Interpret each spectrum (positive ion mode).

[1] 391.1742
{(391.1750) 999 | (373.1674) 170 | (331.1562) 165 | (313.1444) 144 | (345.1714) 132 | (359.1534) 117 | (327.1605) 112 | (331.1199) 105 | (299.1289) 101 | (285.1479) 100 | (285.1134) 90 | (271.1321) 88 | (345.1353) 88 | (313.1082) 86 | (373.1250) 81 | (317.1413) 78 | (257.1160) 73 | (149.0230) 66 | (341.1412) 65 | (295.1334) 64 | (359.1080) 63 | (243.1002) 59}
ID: The ion is C21H27O7+. A better scan would help confirm this. Observed at 5.7 min.

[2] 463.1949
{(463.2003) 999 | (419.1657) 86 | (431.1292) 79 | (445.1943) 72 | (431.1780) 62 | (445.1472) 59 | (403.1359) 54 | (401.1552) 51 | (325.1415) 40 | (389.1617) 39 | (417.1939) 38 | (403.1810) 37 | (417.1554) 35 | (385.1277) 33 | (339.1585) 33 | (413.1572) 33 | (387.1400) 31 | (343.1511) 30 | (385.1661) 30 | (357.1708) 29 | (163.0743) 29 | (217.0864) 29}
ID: Tentative composition C24H31O9+. Observed at 5.8 min.

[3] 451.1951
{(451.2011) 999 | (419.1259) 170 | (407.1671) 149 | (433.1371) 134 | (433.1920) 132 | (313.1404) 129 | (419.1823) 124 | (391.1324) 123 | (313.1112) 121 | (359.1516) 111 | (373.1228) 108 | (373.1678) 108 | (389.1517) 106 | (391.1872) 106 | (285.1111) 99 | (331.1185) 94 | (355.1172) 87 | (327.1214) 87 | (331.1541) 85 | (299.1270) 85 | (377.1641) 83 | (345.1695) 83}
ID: Tentative composition C23H31O9+. Observed at 5.8 min.

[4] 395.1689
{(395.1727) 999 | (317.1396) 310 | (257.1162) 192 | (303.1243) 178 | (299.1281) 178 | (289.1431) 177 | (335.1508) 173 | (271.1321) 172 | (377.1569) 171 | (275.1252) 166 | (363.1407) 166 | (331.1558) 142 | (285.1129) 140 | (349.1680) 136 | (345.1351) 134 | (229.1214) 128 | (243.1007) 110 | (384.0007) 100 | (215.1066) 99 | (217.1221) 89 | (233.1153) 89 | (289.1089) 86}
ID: Losses from the precursor: H2O to 377.1569, C6H10O5 to 233.1153, C6H12O6 to 215.1066. Observed at 6.1 min.

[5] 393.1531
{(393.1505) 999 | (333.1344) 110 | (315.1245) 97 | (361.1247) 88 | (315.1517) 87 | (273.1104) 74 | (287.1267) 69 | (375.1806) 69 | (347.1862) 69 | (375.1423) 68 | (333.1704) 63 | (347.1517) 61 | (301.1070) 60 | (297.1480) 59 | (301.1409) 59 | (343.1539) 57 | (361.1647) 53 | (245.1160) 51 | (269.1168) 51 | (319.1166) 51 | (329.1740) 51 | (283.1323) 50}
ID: Ion C20H25O8+, likely [M+H]+ of C20H24O8; structure open. Estimated probability 0.87. Observed at 6.2 min.
Fragment ions: 393.1505 C20H25O8+ (precursor); 375.1423 C20H23O7+ loss of H2O; 319.1166 C17H19O6+ loss of C3H6O2; 301.1409 C18H21O4+ loss of C2H4O4; 301.1070 C17H17O5+ loss of C3H8O3; 297.1480 C19H21O3+ loss of CH4O5; 287.1267 C17H19O4+; 283.1323 C18H19O3+; 273.1104 C16H17O4+; 269.1168 C17H17O3+; 245.1160 C15H17O3+

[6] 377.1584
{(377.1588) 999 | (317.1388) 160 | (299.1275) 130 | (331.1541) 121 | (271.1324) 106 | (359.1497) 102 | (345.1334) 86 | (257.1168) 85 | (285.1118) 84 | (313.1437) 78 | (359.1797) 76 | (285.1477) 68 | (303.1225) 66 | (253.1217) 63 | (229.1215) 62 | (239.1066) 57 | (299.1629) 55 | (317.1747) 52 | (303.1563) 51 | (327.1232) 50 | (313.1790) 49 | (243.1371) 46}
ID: Ion C20H25O7+, likely [M+H]+ of C20H24O7; structure open. Estimated probability 0.80. Observed at 6.2 min.
Fragment ions: 377.1588 C20H25O7+ (precursor); 303.1225 C17H19O5+ loss of C3H6O2; 299.1629 C19H23O3+ loss of CH2O4; 299.1275 C18H19O4+ loss of C2H6O3; 285.1477 C18H21O3+ loss of C2H4O4; 285.1118 C17H17O4+ loss of C3H8O3; 271.1324 C17H19O3+; 257.1168 C16H17O3+; 253.1217 C17H17O2+; 243.1371 C16H19O2+; 239.1066 C16H15O2+; 229.1215 C15H17O2+

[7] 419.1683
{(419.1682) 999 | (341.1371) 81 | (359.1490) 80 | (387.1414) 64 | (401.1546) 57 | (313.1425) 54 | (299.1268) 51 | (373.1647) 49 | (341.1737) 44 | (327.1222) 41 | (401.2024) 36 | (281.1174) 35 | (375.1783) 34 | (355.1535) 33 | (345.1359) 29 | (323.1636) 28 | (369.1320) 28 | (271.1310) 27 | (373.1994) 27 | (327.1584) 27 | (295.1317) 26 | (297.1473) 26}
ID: Tentative composition C22H27O8+. Estimated probability 0.88. Observed at 6.3 min.
Fragment ions: 419.1682 C22H27O8+ (precursor); 387.1414 C21H23O7+ loss of CH4O; 375.1783 C21H27O6+ loss of CO2; 369.1320 C21H21O6+ loss of CH6O2; 355.1535 C21H23O5+ loss of CH2O2 + H2O; 341.1737 C21H25O4+ loss of CH2O4; 341.1371 C20H21O5+ loss of C2H6O3; 327.1584 C20H23O4+ loss of C2H4O4; 327.1222 C19H19O5+ loss of C3H8O3; 323.1636 C21H23O3+ loss of CH4O5; 313.1425 C19H21O4+; 299.1268 C18H19O4+; 297.1473 C19H21O3+; 295.1317 C19H19O3+; 271.1310 C17H19O3+

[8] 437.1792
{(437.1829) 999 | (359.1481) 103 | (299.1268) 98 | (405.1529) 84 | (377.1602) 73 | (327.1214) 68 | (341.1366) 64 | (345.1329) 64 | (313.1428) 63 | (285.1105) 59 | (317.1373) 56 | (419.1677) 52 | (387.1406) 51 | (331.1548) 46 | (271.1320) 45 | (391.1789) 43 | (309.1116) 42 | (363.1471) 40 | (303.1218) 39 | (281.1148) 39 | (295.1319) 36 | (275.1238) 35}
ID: Losses from the precursor: H2O to 419.1677, CH4O to 405.1529. Formula candidates: C22H29O9+ (score 0.89, explains 77%). If right, neutral C22H28O9, [M+H]+. Assuming C22H29O9+: main product ions: 419.1677 C22H27O8+, 405.1529 C21H25O8+, 387.1406 C21H23O7+, 359.1481 C20H23O6+, 345.1329 C19H21O6+, 341.1366 C20H21O5+, 327.1214 C19H19O5+, 317.1373 C18H21O5+, 313.1428 C19H21O4+, 309.1116 C19H17O4+, 303.1218 C17H19O5+, 299.1268 C18H19O4+, 295.1319 C19H19O3+, 285.1105 C17H17O4+, 271.1320 C17H19O3+. Observed at 6.3 min.

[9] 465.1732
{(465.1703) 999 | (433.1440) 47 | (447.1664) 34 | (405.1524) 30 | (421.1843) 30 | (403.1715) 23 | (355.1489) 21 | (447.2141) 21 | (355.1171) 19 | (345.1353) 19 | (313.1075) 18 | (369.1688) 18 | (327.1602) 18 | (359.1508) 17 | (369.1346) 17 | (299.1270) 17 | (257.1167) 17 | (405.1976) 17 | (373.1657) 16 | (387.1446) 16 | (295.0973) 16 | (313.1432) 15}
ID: Tentative composition C22H24F3N4O4+. Estimated probability 0.58. Observed at 6.4 min.
Fragment ions: 465.1703 C22H24F3N4O4+ (precursor); 421.1843 C21H24F3N4O2+ loss of CO2; 405.1524 C20H20F3N4O2+ loss of C2H4O2; 403.1715 C21H22F3N4O+ loss of CH2O3; 387.1446 C19H20FN4O4+ loss of C3H4F2; 355.1171 C18H16FN4O3+

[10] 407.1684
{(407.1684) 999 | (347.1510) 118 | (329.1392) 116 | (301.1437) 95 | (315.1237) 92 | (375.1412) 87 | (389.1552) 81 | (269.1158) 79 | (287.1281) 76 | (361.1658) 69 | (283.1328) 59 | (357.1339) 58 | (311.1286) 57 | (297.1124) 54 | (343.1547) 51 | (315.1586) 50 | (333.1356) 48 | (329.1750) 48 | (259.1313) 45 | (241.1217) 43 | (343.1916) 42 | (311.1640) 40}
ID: The ion is C21H27O8+. A better scan would help confirm this. Observed at 6.4 min.

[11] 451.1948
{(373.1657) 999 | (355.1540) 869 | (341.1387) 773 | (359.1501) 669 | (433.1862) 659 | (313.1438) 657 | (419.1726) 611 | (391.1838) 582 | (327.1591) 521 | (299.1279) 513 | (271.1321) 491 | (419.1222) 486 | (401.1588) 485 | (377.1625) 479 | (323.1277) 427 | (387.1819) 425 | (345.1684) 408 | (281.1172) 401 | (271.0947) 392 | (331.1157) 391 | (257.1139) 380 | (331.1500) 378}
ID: Ion C23H31O9+, likely [M+H]+ of C23H30O9; structure open. Observed at 6.5 min.

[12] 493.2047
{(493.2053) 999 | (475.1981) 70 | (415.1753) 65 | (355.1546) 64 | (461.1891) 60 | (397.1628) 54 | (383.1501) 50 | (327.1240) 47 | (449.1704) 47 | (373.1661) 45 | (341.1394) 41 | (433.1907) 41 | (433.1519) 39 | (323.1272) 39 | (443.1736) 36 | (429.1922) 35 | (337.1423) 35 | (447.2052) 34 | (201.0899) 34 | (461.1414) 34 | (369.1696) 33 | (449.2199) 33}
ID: Tentative composition C25H33O10+. A better scan would help confirm this. Observed at 6.5 min.

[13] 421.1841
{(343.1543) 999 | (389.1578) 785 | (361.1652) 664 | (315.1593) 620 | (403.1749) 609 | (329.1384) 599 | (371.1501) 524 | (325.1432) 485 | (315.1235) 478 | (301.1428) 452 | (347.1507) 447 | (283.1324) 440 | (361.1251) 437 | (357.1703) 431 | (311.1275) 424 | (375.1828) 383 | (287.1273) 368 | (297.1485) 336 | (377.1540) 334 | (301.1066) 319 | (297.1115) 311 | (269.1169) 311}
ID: Losses from the precursor: CH4O to 389.1578. Observed at 6.5 min.

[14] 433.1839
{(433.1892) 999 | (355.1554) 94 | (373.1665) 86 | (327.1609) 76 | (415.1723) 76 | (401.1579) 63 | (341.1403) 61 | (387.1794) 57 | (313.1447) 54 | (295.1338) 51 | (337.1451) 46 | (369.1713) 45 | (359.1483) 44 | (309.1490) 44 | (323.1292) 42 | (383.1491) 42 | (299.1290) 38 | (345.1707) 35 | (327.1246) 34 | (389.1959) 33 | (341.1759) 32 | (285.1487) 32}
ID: Losses from the precursor: H2O to 415.1723, CH4O to 401.1579. Observed at 6.5 min.

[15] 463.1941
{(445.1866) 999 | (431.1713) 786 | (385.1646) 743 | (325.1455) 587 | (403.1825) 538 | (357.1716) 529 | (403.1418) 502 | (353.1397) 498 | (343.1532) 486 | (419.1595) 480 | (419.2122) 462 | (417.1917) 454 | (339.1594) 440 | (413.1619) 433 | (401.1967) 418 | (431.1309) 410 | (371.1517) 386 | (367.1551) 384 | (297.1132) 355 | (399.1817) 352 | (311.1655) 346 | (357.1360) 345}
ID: Tentative composition C24H31O9+. A better scan would help confirm this. Observed at 6.5 min.

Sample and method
Source given for the study: environmental samples
Mass spectrometer: Q Exactive
This injection: material: deep seawater dissolved organic matter; setting: Eastern Tropical North Pacific, deep water (>500 m)
Data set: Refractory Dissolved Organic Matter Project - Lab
